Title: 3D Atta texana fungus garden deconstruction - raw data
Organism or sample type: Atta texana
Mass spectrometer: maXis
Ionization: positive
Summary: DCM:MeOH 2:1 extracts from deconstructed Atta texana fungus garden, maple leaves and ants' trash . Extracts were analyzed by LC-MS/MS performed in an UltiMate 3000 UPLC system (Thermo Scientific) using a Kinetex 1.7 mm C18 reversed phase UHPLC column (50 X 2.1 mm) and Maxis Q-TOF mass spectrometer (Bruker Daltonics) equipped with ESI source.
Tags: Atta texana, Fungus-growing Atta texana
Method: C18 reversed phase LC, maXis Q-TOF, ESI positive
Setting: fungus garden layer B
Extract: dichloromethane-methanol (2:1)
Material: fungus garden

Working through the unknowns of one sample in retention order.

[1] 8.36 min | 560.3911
162.127[163] C11H16N+, 163.112[226] C11H15O+, 181.123[225] C11H17O2+, 190.124[577], 208.133[391] C12H18NO2+
216.100[605] C11H15NNaO2+, 218.118[286] C13H16NO2+, 232.135[144], 236.128[1943] C13H18NO3+, 237.132[403]
252.124[286] C13H18NO4+, 254.139[1296] C13H20NO4+, 255.142[182], 276.119[306] C13H19NNaO4+, 305.171[313] C16H26NaO4+
336.142[297] C15H23NNaO6+, 386.233[188], 388.246[1586] C21H35NNaO4+, 389.245[318], 448.267[2448] C23H39NNaO6+
449.271[611], 498.351[172], 500.371[2339] C29H51NNaO4+ (loss of C2H4O2), 501.374[689], 502.376[141]
557.387[131], 558.378[214], 560.392[10000] C31H55NNaO6+ (precursor)
Interpretation: C31H55NNaO6+; most likely C31H55NO6 as [M+Na]+. No structure assigned. Confidence 0.83.

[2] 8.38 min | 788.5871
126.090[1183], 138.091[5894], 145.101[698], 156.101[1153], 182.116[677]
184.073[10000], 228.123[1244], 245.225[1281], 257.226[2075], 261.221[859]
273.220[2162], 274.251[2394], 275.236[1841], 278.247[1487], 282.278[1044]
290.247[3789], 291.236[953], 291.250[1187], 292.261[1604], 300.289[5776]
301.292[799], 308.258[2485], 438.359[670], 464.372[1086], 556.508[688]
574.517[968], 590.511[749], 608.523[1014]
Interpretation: Precursor loses C6H12O6 to 608.523. Fragments with one fitting formula: 145.101 C11H13+.

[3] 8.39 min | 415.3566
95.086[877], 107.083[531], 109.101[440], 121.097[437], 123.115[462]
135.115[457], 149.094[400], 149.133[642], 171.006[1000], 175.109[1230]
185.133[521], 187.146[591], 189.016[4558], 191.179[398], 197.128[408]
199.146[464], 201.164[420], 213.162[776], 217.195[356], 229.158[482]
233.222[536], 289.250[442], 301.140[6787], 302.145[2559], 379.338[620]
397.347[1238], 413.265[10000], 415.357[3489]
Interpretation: Composition C28H47O2+; not identified further. A better scan would help confirm this. Much of the strong signal is not assigned to this ion.

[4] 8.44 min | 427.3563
95.086[356] C7H11+, 107.086[530] C8H11+, 109.102[415], 121.102[323] C9H13+, 135.117[406] C10H15+
137.132[304] C10H17+, 145.102[358], 147.117[529] C11H15+, 149.131[408], 157.100[767] C12H13+
159.117[490] C12H15+, 161.133[355] C12H17+, 163.111[323] C11H15O+, 171.117[300] C13H15+, 175.112[1005] C12H15O+
183.117[335] C14H15+, 185.133[295] C14H17+, 187.148[346] C14H19+, 197.134[370], 213.161[296]
215.143[319] C15H19O+, 253.195[611] C19H25+, 269.191[343] C19H25O+, 271.205[817] C19H27O+, 391.332[351]
409.346[1967] C29H45O+ (loss of H2O), 410.350[581], 427.357[10000] C29H47O2+ (precursor)
Interpretation: C29H47O2+; most likely C29H46O2 as [M+H]+. No structure assigned. Confidence 0.79.

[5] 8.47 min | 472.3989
106.050[10000] C3H8NO3+, 107.057[809], 123.123[456], 135.119[495], 137.059[338]
137.095[568] C9H13O+, 143.085[367], 146.105[465], 147.115[426], 173.138[363]
175.149[603] C13H19+, 183.119[417], 189.160[612], 191.181[480], 201.174[358]
214.167[392], 237.193[338], 362.228[563], 367.301[348], 378.368[480]
390.383[524], 427.357[1622], 428.354[372], 436.282[417], 436.371[676]
454.391[1396], 455.382[701], 472.399[485] C27H54NO5+ (precursor)
Interpretation: C27H54NO5+; most likely C27H53NO5 as [M+H]+. No structure assigned. Confidence 0.81.

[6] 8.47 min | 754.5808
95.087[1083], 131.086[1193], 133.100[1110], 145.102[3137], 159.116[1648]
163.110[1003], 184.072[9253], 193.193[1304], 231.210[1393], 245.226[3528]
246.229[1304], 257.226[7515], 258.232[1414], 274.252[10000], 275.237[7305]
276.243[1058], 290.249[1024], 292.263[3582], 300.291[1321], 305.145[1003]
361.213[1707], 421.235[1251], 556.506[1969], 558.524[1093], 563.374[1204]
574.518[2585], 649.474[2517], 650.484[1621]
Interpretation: Precursor loses C6H12O6 to 574.518. Fragments with one fitting formula: 159.116 C12H15+, 145.102 C11H13+.

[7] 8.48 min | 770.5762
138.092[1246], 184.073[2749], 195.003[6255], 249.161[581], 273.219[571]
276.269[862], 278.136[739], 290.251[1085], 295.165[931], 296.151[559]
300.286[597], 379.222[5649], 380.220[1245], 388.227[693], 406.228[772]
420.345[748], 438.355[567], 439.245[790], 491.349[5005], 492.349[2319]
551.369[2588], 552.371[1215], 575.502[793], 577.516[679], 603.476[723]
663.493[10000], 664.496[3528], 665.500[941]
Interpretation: A weak lead: HexCer 37:2;O5, C43H81NO11, [M+H-H2O]+.

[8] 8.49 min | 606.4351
149.095[591] C10H13O+, 177.088[890], 189.127[1171] C13H17O+, 190.122[1421] C12H16NO+, 193.119[403]
207.138[493] C13H19O2+, 217.122[3677] C14H17O2+, 218.126[589], 234.150[810] C14H20NO2+, 235.133[3005] C14H19O3+
236.136[832], 258.149[6289] C16H20NO2+, 259.152[1145], 276.160[10000] C16H22NO3+, 277.163[1807]
294.173[677], 304.156[657], 322.165[4915] C17H24NO5+, 323.169[997], 336.180[5298] C18H26NO5+
337.185[823], 364.176[2124] C19H26NO6+, 382.188[714], 434.290[3042] C25H40NO5+, 435.295[1053]
448.305[594] C26H42NO5+, 494.311[1070] C27H44NO7+, 606.437[3889] C35H60NO7+ (precursor)
Interpretation: Ion formula probably C35H60NO7+. A better scan would help confirm this. Confidence 0.74.

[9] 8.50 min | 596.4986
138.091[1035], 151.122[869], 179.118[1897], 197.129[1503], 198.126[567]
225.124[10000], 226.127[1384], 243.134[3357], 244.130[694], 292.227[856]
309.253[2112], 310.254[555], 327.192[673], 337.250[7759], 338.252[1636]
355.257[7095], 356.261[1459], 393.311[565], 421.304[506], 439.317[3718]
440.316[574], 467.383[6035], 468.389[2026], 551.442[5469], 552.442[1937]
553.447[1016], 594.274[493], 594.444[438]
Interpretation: Precursor loses C2H7N to 551.442. Tentative formulas, best first: C34H66N3O5+ 0.12.

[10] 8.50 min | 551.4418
125.092[312], 137.137[416], 151.122[1008], 179.117[1951] C10H15N2O+, 180.118[307]
197.128[3481] C10H17N2O2+, 198.111[561], 198.134[423], 225.124[10000] C11H17N2O3+, 226.125[873]
243.134[4805] C11H19N2O4+, 244.134[461], 278.141[380], 292.226[637] C18H30NO2+, 309.254[3110] C18H33N2O2+
327.191[421] C16H27N2O5+, 337.247[2979] C19H33N2O3+, 338.255[618], 355.259[6587] C19H35N2O4+, 356.262[1451]
357.272[332], 439.315[1371] C24H43N2O5+, 467.383[3328] C27H51N2O4+ (loss of C5H8O), 468.391[873], 551.440[1897] C32H59N2O5+ (precursor)
Interpretation: Ion formula probably C32H59N2O5+. Likely class: Carboxylic acids and derivatives. Confidence 0.76.

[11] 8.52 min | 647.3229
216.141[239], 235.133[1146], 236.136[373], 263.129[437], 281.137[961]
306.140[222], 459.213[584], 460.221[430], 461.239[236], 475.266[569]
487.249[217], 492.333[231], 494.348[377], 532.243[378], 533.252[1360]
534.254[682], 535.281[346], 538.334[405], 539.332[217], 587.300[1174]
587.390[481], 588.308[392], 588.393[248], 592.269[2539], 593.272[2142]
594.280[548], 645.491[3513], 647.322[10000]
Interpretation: Precursor loses C2H4O2 to 587.300.

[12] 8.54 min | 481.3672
109.101[938] C8H13+, 135.080[1974] C9H11O+, 135.115[961], 137.133[1002] C10H17+, 149.132[1180] C11H17+
159.081[743] C11H11O+, 161.093[875], 173.095[746] C12H13O+, 175.112[762] C12H15O+, 175.148[1346] C13H19+
177.163[2598] C13H21+, 187.112[1161] C13H15O+, 189.127[1646] C13H17O+, 189.164[1030] C14H21+, 199.111[743] C14H15O+
201.127[9014] C14H17O+, 202.132[760], 203.143[743] C14H19O+, 205.195[1323] C15H25+, 215.143[2159] C15H19O+
219.138[7036] C14H19O2+, 219.174[10000] C15H23O+, 220.140[942], 243.172[884], 257.189[1724] C18H25O+
269.190[940] C19H25O+, 353.284[2418] C25H37O+, 421.344[860]
Interpretation: C32H49O3+; most likely C32H48O3 as [M+H]+. No structure assigned. Confidence 0.78.

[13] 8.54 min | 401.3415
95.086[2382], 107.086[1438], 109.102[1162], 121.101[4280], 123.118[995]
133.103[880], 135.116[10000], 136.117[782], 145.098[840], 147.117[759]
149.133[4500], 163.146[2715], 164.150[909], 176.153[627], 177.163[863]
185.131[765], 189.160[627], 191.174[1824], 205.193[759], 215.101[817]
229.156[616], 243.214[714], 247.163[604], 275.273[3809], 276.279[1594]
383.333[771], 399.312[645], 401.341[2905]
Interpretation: Tentative formulas, best first: C27H45O2+ 0.91. Under C27H45O2+: main product ions: 275.273 C20H35+, 177.163 C13H21+, 149.133 C11H17+, 147.117 C11H15+, 135.116 C10H15+, 121.101 C9H13+, 109.102 C8H13+, 107.086 C8H11+, 95.086 C7H11+.

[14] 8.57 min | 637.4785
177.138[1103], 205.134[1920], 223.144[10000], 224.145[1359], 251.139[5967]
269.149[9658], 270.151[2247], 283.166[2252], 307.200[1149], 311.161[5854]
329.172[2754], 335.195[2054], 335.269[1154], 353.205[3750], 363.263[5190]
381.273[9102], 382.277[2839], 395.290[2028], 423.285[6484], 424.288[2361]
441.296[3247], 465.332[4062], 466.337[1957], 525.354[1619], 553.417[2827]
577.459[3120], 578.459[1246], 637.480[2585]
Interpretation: Composition C39H66NaO5+; not identified further. Another ion of the same compound would help confirm this.

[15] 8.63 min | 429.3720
95.086[1020], 107.087[1201], 109.101[963] C8H13+, 121.101[757] C9H13+, 123.116[725]
133.102[919] C10H13+, 135.116[847] C10H15+, 145.103[989], 147.116[1411] C11H15+, 149.131[1124]
157.101[1315] C12H13+, 159.116[1660] C12H15+, 161.132[768] C12H17+, 163.113[828], 171.117[629] C13H15+
175.112[3523] C12H15O+, 177.126[851] C12H17O+, 189.131[685], 197.131[788], 199.148[678] C15H19+
211.148[684] C16H19+, 225.164[719] C17H21+, 229.158[803] C16H21O+, 253.194[864], 393.350[1025] C29H45+ (loss of 2 H2O)
411.362[2507] C29H47O+ (loss of H2O), 412.367[818], 429.372[10000] C29H49O2+ (precursor)
Interpretation: [M+H]+ of C29H48O2; a weak lead is CCC(CCC(C)C1CCC2C3C(=O)C=C4CC(O)CCC4(C)C3CCC12C)C(C)C or something close to it. Confidence 0.50.
Chance of each structure for C29H48O2 [M+H]+: CCC(CCC(C)C1CCC2C3C(=O)C=C4CC(O)CCC4(C)C3CCC12C)C(C)C, p=24%; 6alpha-hydroxystigmast-4-en-3-one, CCC(CCC(C)C1CCC2C3CC(O)C4=CC(=O)CCC4(C)C3CCC12C)C(C)C, p=10%; CCC(CCC(C)C1CCC2C3C(C=O)=C4CC(O)CCC4(C)C3CCC12C)C(C)C, p=5%; something else, p=61%

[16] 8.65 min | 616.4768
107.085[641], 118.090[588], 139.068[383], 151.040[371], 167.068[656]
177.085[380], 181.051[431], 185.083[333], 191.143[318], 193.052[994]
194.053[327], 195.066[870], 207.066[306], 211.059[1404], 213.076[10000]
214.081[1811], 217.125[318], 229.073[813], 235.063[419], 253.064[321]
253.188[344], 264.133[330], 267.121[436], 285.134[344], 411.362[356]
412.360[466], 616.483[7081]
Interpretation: Reads as siloxane background ion. A better scan would help confirm this. Confidence 0.93.

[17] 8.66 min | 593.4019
107.083[245], 139.075[217] C8H11O2+, 149.061[425] C9H9O2+, 153.089[252] C7H14NaO2+, 167.072[540]
170.121[475], 193.048[472] C10H9O4+, 195.064[626] C10H11O4+, 211.058[570] C8H12NaO5+, 213.076[4873] C10H13O5+
214.077[929], 229.071[668] C10H13O6+, 267.118[227], 294.133[360], 305.171[270] C16H26NaO4+
367.137[399] C16H24NaO8+, 369.151[228] C16H26NaO8+, 421.253[704], 477.323[253], 479.260[753] C24H40NaO8+
480.261[275], 481.276[2461] C24H42NaO8+, 482.281[620], 531.361[325], 533.382[1522] C30H54NaO6+ (loss of C2H4O2)
534.384[663], 591.385[2323], 593.402[10000] C32H58NaO8+ (precursor)
Interpretation: [M+Na]+ of C32H58O8; best candidate, uncertain: tris(2-ethylhexyl) 2-acetyloxypropane-1,2,3-tricarboxylate, CCCCC(CC)COC(=O)CC(CC(=O)OCC(CC)CCCC)(OC(C)=O)C(=O)OCC(CC)CCCC. Likely class: Carboxylic acids and derivatives. Confidence 0.56.
Chance of each structure for C32H58O8 [M+Na]+: tris(2-ethylhexyl) 2-acetyloxypropane-1,2,3-tricarboxylate, CCCCC(CC)COC(=O)CC(CC(=O)OCC(CC)CCCC)(OC(C)=O)C(=O)OCC(CC)CCCC, p=56%; CC(=O)OC(CC(=O)OCCCCCC(C)C)(CC(=O)OCCCCCC(C)C)C(=O)OCCCCCC(C)C, p=6%; something else, p=38%

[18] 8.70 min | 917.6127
163.112[362], 219.174[710] C15H23O+, 259.169[475] C17H23O2+, 415.175[10000] C23H27O7+, 416.178[2615]
417.180[385], 471.237[8672] C27H35O7+, 472.240[2505], 473.245[439], 527.300[8940] C31H43O7+
528.303[2913], 529.307[566], 563.227[2386] C32H35O9+, 564.230[729], 581.238[2656] C32H37O10+
582.242[928], 583.362[818] C35H51O7+, 584.365[344], 619.290[1672] C36H43O9+, 620.293[657]
637.300[1401] C36H45O10+, 638.305[529], 639.426[429] C39H59O7+, 675.352[1454] C40H51O9+, 676.357[713]
693.364[573] C40H53O10+, 731.414[1571] C44H59O9+, 732.418[677]
Interpretation: [M+H]+ of C56H84O10; best candidate, uncertain: CC(C)(C)c1cc(CCC(=O)OCC(CO)(COC(=O)CCc2cc(C(C)(C)C)c(O)c(C(C)(C)C)c2)COC(=O)CCc2cc(C(C)(C)C)c(O)c(C(C)(C)C)c2)cc(C(C)(C)C)c1O. A better scan would help confirm this. Confidence 0.60.
Chance of each structure for C56H84O10 [M+H]+: CC(C)(C)c1cc(CCC(=O)OCC(CO)(COC(=O)CCc2cc(C(C)(C)C)c(O)c(C(C)(C)C)c2)COC(=O)CCc2cc(C(C)(C)C)c(O)c(C(C)(C)C)c2)cc(C(C)(C)C)c1O, p=60%; something else, p=40%

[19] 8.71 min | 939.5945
219.175[227] C15H23O+, 220.175[110], 415.174[640], 416.177[434] C30H24O2+•, 417.186[107]
471.238[572] C27H35O7+, 472.241[593], 473.248[140], 527.301[519] C31H43O7+, 528.303[716] C29H45NaO7+•
529.308[217], 563.225[111], 564.234[138], 581.238[115] C32H37O10+, 582.242[335] C30H39NaO10+•
583.242[145], 583.368[126], 584.360[101], 619.295[112], 620.291[114]
637.307[135], 638.302[198] C34H47NaO10+•, 640.428[119] C37H61NaO7+•, 676.357[185], 694.367[125] C38H55NaO10+•
732.424[142], 937.585[96], 939.596[10000] C56H84NaO10+ (precursor)
Interpretation: Ion formula probably C56H84NaO10+. Confidence 0.57.
Chance of each structure for C56H84O10 [M+Na]+: CC(C)(C)c1cc(CCC(=O)OCC(CO)(COC(=O)CCc2cc(C(C)(C)C)c(O)c(C(C)(C)C)c2)COC(=O)CCc2cc(C(C)(C)C)c(O)c(C(C)(C)C)c2)cc(C(C)(C)C)c1O, p=38%; something else, p=62%
